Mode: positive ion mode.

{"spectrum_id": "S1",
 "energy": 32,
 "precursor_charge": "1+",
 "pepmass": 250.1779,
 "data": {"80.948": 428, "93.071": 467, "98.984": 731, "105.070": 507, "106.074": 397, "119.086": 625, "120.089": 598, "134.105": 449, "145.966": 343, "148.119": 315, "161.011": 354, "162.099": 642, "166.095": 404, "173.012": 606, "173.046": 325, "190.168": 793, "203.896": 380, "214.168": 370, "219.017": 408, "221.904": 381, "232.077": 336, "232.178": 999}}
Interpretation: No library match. No confident formula. The spectrum may be mixed. Elutes at 13.8 min.

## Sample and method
Mass spectrometer: Thermo Q Exactive HF-X Orbitrap
Run type: pooled QC
Sample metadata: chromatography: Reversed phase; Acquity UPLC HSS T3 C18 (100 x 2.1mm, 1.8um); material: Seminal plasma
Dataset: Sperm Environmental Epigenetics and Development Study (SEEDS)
